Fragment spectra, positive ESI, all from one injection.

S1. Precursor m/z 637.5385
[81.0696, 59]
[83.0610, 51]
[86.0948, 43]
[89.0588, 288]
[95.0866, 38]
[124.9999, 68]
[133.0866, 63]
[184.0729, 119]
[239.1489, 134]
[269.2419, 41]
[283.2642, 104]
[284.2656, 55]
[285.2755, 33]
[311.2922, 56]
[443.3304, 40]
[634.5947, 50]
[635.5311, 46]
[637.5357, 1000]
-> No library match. No formula scored well. Elutes at 358 s.

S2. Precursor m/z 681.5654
[81.0695, 12] [C6H9+]
[89.0591, 129]
[107.0862, 11] [C8H11+]
[123.0554, 10]
[133.0861, 39]
[177.1150, 11]
[184.0711, 17]
[269.2500, 29]
[270.2518, 24]
[283.1758, 23] [C12H27O7+]
[283.2668, 80]
[284.2681, 59]
[285.2733, 14]
[298.2811, 12]
[425.3352, 12]
[678.6290, 22]
[679.6354, 12]
[681.5660, 1000] [C41H77O7+ precursor]
-> Best ion formula, uncertain: C41H77O7+. Elutes at 355 s.

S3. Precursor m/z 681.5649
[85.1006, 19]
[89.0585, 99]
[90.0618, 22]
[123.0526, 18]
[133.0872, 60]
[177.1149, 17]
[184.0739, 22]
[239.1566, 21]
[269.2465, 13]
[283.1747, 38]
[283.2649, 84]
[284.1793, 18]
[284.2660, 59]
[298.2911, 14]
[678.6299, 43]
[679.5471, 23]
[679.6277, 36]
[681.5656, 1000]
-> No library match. No formula scored well. Elutes at 357 s.

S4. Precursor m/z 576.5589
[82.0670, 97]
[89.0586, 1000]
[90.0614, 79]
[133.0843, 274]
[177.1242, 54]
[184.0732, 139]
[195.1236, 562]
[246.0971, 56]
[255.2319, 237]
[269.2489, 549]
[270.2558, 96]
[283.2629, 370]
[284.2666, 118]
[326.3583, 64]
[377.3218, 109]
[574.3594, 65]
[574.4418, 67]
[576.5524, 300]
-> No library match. No formula scored well. Elutes at 356 s.

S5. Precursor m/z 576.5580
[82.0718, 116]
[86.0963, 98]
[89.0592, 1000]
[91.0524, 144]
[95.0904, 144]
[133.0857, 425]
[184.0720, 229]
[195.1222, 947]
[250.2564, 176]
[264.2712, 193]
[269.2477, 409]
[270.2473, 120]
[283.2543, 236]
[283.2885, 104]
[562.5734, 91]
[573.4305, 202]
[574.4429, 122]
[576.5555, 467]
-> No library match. No formula scored well. Elutes at 353 s.

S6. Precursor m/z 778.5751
[79.0540, 152] [C6H7+]
[81.0690, 219] [C6H9+]
[83.0853, 129] [C6H11+]
[85.1004, 116] [C6H13+]
[86.0969, 546] [C5H12N+]
[91.0553, 167] [C7H7+]
[93.0685, 193] [C7H9+]
[95.0855, 316] [C7H11+]
[119.0851, 162] [C9H11+]
[124.9999, 185] [C2H6O4P+]
[146.9808, 292]
[184.0736, 1000]
[283.2621, 142] [C18H35O2+]
[385.2746, 222]
[387.2916, 176]
[577.5320, 111]
[641.5574, 106]
[723.5010, 171]
-> Best ion formula, uncertain: C45H81NO7P+. Likely class: Glycerophospholipids. Elutes at 353 s.

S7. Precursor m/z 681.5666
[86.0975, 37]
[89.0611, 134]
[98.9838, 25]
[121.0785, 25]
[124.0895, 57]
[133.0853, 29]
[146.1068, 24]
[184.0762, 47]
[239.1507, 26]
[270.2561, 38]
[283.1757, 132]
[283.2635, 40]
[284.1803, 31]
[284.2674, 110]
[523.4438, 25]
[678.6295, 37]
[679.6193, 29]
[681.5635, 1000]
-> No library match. No formula scored well. Elutes at 358 s.

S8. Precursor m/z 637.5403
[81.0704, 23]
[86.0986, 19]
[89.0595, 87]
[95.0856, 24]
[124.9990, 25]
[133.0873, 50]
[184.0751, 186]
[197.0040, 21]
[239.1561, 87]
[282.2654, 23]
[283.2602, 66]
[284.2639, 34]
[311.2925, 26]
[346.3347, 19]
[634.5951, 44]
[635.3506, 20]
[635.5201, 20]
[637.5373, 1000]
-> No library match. No formula scored well. Elutes at 359 s.

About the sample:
Instrument: maXis
Study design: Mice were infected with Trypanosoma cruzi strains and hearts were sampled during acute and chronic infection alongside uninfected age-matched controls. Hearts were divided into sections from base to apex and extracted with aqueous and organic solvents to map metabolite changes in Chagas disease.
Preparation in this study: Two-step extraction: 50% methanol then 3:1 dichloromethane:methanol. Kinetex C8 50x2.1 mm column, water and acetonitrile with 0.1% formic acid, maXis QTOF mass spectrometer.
Run type: pooled QC
Title: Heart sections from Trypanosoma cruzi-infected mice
